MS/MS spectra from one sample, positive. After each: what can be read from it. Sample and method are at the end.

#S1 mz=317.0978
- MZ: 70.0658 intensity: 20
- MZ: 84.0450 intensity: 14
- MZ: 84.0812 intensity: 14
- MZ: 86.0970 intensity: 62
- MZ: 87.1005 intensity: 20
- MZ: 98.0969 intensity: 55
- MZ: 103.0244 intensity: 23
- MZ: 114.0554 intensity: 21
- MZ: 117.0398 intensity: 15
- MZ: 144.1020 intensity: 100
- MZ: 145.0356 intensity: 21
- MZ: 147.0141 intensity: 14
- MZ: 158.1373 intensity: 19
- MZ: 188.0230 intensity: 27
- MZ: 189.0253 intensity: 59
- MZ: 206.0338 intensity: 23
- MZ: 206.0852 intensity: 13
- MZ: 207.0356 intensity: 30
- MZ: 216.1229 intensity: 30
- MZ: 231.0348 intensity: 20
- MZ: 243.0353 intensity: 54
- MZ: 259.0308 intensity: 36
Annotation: Fragments with one fitting formula: 144.1020 C7H14NO2+, 114.0554 C5H8NO2+, 98.0969 C6H12N+, 86.0970 C5H12N+, 84.0812 C5H10N+, 84.0450 C4H6NO+. Elutes at 2.8 min.

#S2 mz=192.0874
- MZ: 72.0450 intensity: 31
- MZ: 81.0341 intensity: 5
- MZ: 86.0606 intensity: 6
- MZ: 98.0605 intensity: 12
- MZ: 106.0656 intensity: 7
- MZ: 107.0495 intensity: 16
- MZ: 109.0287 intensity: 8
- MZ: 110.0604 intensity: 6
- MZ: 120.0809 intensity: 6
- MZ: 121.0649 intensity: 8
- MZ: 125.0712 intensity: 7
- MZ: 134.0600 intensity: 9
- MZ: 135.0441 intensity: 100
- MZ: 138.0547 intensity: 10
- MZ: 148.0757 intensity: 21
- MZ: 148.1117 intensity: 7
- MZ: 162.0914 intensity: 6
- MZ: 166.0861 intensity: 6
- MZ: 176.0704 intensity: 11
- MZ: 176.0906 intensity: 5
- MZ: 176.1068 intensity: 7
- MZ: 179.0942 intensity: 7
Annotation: Fragments with one fitting formula: 148.0757 C9H10NO+, 138.0547 C7H8NO2+, 125.0712 C6H9N2O+, 98.0605 C5H8NO+, 86.0606 C4H8NO+. Elutes at 2.9 min.

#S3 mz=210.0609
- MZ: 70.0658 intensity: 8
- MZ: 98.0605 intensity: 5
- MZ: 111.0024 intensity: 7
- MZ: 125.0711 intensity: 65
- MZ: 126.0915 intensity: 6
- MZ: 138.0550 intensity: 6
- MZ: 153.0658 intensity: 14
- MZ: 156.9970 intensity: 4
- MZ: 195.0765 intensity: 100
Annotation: Unassigned. Elutes at 3.0 min.

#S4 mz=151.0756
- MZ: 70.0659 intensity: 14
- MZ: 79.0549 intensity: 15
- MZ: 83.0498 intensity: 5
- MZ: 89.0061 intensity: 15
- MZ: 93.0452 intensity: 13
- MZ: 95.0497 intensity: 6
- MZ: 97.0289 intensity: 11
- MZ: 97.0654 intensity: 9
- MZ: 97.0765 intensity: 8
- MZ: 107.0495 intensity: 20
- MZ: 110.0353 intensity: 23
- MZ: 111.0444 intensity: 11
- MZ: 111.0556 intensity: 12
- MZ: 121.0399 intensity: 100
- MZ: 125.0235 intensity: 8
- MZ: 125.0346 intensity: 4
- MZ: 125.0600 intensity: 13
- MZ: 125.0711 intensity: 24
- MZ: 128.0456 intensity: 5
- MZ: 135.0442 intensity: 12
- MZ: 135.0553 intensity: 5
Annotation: Fragments with one fitting formula: 125.0600 C7H9O2+, 111.0556 C5H7N2O+, 111.0444 C6H7O2+, 110.0353 C4H4N3O+, 107.0495 C7H7O+, 97.0765 C5H9N2+, 97.0654 C6H9O+, 97.0289 C5H5O2+, 95.0497 C6H7O+, 93.0452 C5H5N2+, 83.0498 C5H7O+. Elutes at 3.0 min.

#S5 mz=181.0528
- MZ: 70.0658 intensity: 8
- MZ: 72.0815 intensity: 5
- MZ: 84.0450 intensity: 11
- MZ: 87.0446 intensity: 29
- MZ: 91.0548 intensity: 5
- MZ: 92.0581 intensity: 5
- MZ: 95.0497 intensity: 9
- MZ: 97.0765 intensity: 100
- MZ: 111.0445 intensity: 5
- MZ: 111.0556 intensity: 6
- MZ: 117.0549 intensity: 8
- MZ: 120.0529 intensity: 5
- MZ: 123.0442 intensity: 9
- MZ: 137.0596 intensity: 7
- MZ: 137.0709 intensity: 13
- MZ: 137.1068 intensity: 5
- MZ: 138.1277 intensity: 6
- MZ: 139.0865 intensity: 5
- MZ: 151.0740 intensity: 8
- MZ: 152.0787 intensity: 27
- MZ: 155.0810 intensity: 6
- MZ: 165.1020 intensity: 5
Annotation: Best ion formula, uncertain: C6H13O4S+. This spectrum alone may not be enough to confirm it. Some main peaks are unassigned, so the spectrum may be mixed. Elutes at 3.1 min.

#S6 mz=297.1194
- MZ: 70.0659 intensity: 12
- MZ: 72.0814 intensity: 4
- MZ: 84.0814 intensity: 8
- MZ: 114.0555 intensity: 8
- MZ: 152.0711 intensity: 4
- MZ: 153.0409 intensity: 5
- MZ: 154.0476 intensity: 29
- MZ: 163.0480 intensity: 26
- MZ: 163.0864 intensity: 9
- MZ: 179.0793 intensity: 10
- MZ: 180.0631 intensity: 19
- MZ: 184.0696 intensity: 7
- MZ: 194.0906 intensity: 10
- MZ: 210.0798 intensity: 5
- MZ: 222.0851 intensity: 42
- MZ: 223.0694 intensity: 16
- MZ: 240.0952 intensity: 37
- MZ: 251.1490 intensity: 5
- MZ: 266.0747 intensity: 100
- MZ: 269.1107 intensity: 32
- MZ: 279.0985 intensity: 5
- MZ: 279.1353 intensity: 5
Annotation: Fragments with one fitting formula: 163.0864 C9H11N2O+, 114.0555 C5H8NO2+, 84.0814 C5H10N+. Elutes at 3.1 min.

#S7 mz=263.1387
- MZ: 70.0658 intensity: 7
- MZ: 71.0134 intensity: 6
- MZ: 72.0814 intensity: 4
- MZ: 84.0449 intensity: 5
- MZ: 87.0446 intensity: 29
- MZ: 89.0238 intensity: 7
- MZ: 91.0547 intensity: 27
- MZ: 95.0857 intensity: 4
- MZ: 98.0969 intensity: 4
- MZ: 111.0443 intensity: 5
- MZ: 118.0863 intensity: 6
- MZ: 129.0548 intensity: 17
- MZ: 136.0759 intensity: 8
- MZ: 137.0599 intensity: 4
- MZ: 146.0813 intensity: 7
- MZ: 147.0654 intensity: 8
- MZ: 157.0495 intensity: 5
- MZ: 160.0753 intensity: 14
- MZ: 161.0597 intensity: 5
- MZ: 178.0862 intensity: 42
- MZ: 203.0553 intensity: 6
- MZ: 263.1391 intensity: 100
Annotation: Candidate ion formulas, none certain: C14H19N2O3+ (70% of fragment height). Fragments with one fitting formula: 137.0599 C8H9O2+, 136.0759 C8H10NO+, 129.0548 C6H9O3+, 118.0863 C5H12NO2+, 111.0443 C6H7O2+, 98.0969 C6H12N+, 95.0857 C7H11+, 91.0547 C7H7+, 89.0238 C3H5O3+, 87.0446 C4H7O2+, 84.0449 C4H6NO+. Elutes at 3.3 min.

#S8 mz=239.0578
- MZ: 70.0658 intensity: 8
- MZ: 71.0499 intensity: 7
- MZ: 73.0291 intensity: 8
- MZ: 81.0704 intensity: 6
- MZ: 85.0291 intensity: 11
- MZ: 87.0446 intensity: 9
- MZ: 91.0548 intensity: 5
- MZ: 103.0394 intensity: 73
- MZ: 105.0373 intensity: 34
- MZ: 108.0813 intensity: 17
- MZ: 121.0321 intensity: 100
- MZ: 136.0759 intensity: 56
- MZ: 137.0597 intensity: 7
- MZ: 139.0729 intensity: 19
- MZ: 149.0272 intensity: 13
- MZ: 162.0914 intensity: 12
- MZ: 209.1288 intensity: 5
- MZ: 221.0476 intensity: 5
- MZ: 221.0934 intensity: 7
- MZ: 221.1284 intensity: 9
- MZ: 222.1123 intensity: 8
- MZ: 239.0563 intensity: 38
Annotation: Fragments with one fitting formula: 136.0759 C8H10NO+, 108.0813 C7H10N+, 103.0394 C4H7O3+, 87.0446 C4H7O2+, 81.0704 C6H9+. Elutes at 3.4 min.

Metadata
Organism listed for the study: Streptomyces
Acquired on: Q Exactive
Genotype: wild type
Extract: methanol
Dataset: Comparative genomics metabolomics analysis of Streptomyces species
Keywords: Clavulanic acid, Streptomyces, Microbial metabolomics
